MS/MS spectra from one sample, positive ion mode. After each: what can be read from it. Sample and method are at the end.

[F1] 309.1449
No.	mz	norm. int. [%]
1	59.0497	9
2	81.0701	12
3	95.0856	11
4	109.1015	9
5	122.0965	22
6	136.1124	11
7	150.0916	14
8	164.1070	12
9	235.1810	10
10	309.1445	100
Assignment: Small ions: 136.1124 C9H14N+, 122.0965 C8H12N+, 109.1015 C8H13+, 95.0856 C7H11+, 81.0701 C6H9+, 59.0497 C3H7O+. Tentative formulas, best first: C15H21N2O5+, score 0.38. Eluted at 240 s.

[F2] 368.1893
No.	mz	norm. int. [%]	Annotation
1	79.0545	41	C6H7+
2	91.0543	49	C7H7+
3	93.0700	34	C7H9+
4	105.0700	33	C8H9+
5	117.0699	48	C9H9+
6	122.0271	100	C3H8NO2S+
7	131.0856	53	C10H11+
8	145.1013	37	C11H13+
9	187.1483	58	C14H19+
10	368.1901	30	C19H30NO4S+ precursor
Assignment: Ion C19H30NO4S+, likely [M+H]+ of C19H29NO4S; structure open. Eluted at 240 s.

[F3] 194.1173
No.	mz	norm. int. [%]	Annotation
1	58.0657	15	C3H8N+
2	91.0543	18	C7H7+
3	105.0336	69	C7H5O+
4	119.0493	13	C8H7O+
5	133.1014	11	C10H13+
6	135.0442	50	C8H7O2+
7	152.1072	21	C9H14NO+
8	153.0547	15
9	180.1021	12	C10H14NO2+
10	194.1177	100	C11H16NO2+ precursor
Assignment: Ion formula probably C11H16NO2+. Eluted at 241 s.

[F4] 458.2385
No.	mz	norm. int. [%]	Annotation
1	81.0701	52	C6H9+
2	87.0442	34	C4H7O2+
3	93.0700	54	C7H9+
4	95.0856	70	C7H11+
5	107.0857	40	C8H11+
6	135.1168	100	C10H15+
7	137.1326	35	C10H17+
8	187.1483	82	C14H19+
9	229.1591	39	C16H21O+
10	247.1694	77	C16H23O2+
Assignment: Ion formula probably C22H36NO9+. Eluted at 242 s.

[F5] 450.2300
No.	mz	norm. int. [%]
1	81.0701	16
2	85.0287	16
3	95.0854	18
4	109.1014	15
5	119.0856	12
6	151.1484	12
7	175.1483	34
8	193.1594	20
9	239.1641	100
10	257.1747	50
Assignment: Small ions: 151.1484 C11H19+, 119.0856 C9H11+, 109.1014 C8H13+, 95.0854 C7H11+, 85.0287 C4H5O2+, 81.0701 C6H9+. Tentative formulas, best first: C24H36NO5S+, score 0.28. Eluted at 243 s.

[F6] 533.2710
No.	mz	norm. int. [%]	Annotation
1	85.0285	3
2	130.0498	2
3	163.0002	3
4	199.0214	11	C6H8NaO6+
5	357.2405	100	C21H34NaO3+
6	358.2443	6
7	533.2697	15	C27H42NaO9+ precursor
Assignment: Ion C27H42NaO9+, likely [M+Na]+ of C27H42O9; structure open. Eluted at 243 s.
Chance of each structure for C27H42O9 [M+Na]+: 17alpha-hydroxypregnanolone glucuronide, CC(=O)C1(O)CCC2C3CCC4CC(OC5OC(C(=O)O)C(O)C(O)C5O)CCC4(C)C3CCC21C: 8% | CC12CCC(O)CC1CCC1C2CCC2(C)C(C(=O)COC3OC(C(=O)O)C(O)C(O)C3O)CCC12: 6% | none of these: 86%

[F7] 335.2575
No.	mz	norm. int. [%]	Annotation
1	69.0703	34	C5H9+
2	76.0218	30
3	118.0322	53
4	135.1170	38	C10H15+
5	146.0271	47
6	153.1278	60	C10H17O+
7	228.1423	35
8	271.2428	24	C20H31+
9	281.2256	34	C21H29+
10	299.2358	100	C21H31O+
Assignment: Ion C21H35O3+, likely [M+H]+ of C21H34O3; structure open. Eluted at 245 s.
Chance of each structure for C21H34O3 [M+H]+: CC(=O)C1CCC2C3CC(O)C4CC(O)CCC4(C)C3CCC12C: 18% | 5alpha-pregnan-3alpha,11beta-diol-20-one, CC(=O)C1CCC2C3CCC4CC(O)CCC4(C)C3C(O)CC12C: 9% | 3alpha,12alpha-Dihydroxy-5beta-pregnan-20-one, CC(=O)C1CCC2C3CCC4CC(O)CCC4(C)C3CC(O)C12C: 8% | CC(=O)C1(O)CCC2C3CCC4CC(O)CCC4(C)C3CCC21C: 7% | none of these: 58%

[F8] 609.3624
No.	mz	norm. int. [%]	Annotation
1	81.0702	16	C6H9+
2	95.0856	14	C7H11+
3	97.0649	41	C6H9O+
4	109.1014	20	C8H13+
5	141.0183	44	C6H5O4+
6	177.1276	31	C12H17O+
7	379.2995	23	C27H39O+
8	397.3105	71	C27H41O2+
9	415.3208	100	C27H43O3+
10	433.3316	67	C27H45O4+
Assignment: Ion C33H53O10+, likely [M+H]+ of C33H52O10; structure open. Likely class: Steroids and steroid derivatives. Eluted at 245 s.

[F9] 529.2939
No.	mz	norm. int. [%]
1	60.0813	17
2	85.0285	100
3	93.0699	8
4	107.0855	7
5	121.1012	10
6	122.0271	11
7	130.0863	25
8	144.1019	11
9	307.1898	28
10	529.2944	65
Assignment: Small ions: 121.1012 C9H13+, 107.0855 C8H11+, 93.0699 C7H9+, 85.0285 C4H5O2+, 60.0813 C3H10N+. Often a marker: 85.0285 (the acylcarnitine marker); isomers are possible. Tentative formulas, best first: C26H45N2O7S+, score 0.21. Eluted at 246 s.

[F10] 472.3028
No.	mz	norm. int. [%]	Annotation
1	84.0444	2	C4H6NO+
2	98.0212	2	C2H5NNaO2+
3	122.0269	7
4	130.0497	2	C5H8NO3+
5	180.1021	13	C10H14NO2+
6	205.1589	3	C14H21O+
7	344.1895	3
8	454.2930	32	C26H41NNaO4+
9	455.2947	3
10	472.3035	100	C26H43NNaO5+ precursor
Assignment: [M+Na]+ of C26H43NO5; a weak lead is Glycoursodeoxycholic acid, CC(CCC(=O)NCC(=O)O)C1CCC2C3C(O)CC4CC(O)CCC4(C)C3CCC12C or something close to it. Eluted at 247 s.
Chance of each structure for C26H43NO5 [M+Na]+: Glycoursodeoxycholic acid, CC(CCC(=O)NCC(=O)O)C1CCC2C3C(O)CC4CC(O)CCC4(C)C3CCC12C: 10% | glycodeoxycholic acid, CC(CCC(=O)NCC(=O)O)C1CCC2C3CCC4CC(O)CCC4(C)C3CC(O)C12C: 8% | Glycohyodeoxycholic acid, CC(CCC(=O)NCC(=O)O)C1CCC2C3CC(O)C4CC(O)CCC4(C)C3CCC12C: 5% | none of these: 77%

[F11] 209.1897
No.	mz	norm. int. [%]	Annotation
1	69.0702	67	C5H9+
2	84.9599	44
3	95.0856	45	C7H11+
4	109.1013	33	C8H13+
5	121.1012	43	C9H13+
6	135.0441	100
7	135.1169	44	C10H15+
8	149.0599	68
9	191.1795	63	C14H23+
10	209.1902	49	C14H25O+ precursor
Assignment: Ion formula C14H25O+; adduct and structure open. Eluted at 247 s.

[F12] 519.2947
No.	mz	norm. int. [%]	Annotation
1	95.0857	8	C7H11+
2	135.1170	6	C10H15+
3	149.1329	7	C11H17+
4	163.0004	21	C6H4NaO4+
5	175.1480	6	C13H19+
6	181.0109	8	C6H6NaO5+
7	199.0213	100	C6H8NaO6+
8	217.0321	12	C6H10NaO7+
9	285.2565	6
10	519.2931	43	C27H44NaO8+ precursor
Assignment: [M+Na]+ of C27H44O8; probably Pregnanediol glucuronide, CC(O)C1CCC2C3CCC4CC(OC5OC(C(=O)O)C(O)C(O)C5O)CCC4(C)C3CCC12C or a near isomer. Eluted at 249 s.
Chance of each structure for C27H44O8 [M+Na]+: Pregnanediol glucuronide, CC(O)C1CCC2C3CCC4CC(OC5OC(C(=O)O)C(O)C(O)C5O)CCC4(C)C3CCC12C: 71% | none of these: 29%

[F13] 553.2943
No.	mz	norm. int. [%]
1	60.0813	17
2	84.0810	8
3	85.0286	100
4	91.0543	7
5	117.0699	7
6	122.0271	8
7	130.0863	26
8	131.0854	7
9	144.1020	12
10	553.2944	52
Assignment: Small ions: 131.0854 C10H11+, 117.0699 C9H9+, 91.0543 C7H7+, 85.0286 C4H5O2+, 84.0810 C5H10N+, 60.0813 C3H10N+. Often a marker: 85.0286 (the acylcarnitine marker); isomers are possible. Tentative formulas, best first: C28H45N2O7S+, score 0.10. Eluted at 249 s.

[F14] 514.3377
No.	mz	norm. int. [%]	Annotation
1	95.0856	17	C7H11+
2	109.1012	10	C8H13+
3	135.1168	13	C10H15+
4	141.0182	30	C6H5O4+
5	149.1326	16	C11H17+
6	175.1482	15	C13H19+
7	189.1638	16	C14H21+
8	203.1796	13	C15H23+
9	285.2574	100	C21H33+
10	286.2607	10
Assignment: [M+NH4]+ of C27H44O8; a weak lead is Pregnanediol glucuronide, CC(O)C1CCC2C3CCC4CC(OC5OC(C(=O)O)C(O)C(O)C5O)CCC4(C)C3CCC12C or something close to it. Eluted at 249 s.
Chance of each structure for C27H44O8 [M+NH4]+: Pregnanediol glucuronide, CC(O)C1CCC2C3CCC4CC(OC5OC(C(=O)O)C(O)C(O)C5O)CCC4(C)C3CCC12C: 58% | CC(O)C1CCC2C3CCC4CC(OC5C(O)OC(C(=O)O)C(O)C5O)CCC4(C)C3CCC12C: 4% | CC1CC2CC(OC3OC(C(=O)O)C(O)C(O)C3O)CCC2(C)C2CCC3(C)C(CCC3(C)O)C12: 3% | CC(OC1OC(C(=O)O)C(O)C(O)C1O)C1CCC2C3CCC4CC(O)CCC4(C)C3CCC12C (in silico): 3% | none of these: 32%

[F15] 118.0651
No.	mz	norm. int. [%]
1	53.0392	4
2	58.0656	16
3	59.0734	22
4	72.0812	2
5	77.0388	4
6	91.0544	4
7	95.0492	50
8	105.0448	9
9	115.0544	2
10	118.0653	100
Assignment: Ion formula C8H8N+; adduct and structure open. Eluted at 250 s.

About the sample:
Source: Homo sapiens
MS platform: Q Exactive
Study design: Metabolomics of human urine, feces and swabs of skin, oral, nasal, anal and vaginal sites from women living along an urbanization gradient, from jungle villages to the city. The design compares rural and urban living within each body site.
Extract: methanol
Clinical group: healthy
Material: urine
Method: C18 positive ESI, Q Exactive
Study: Amerindians UrbanizationGradient
Keywords: feces, urine, skin, urban
MassIVE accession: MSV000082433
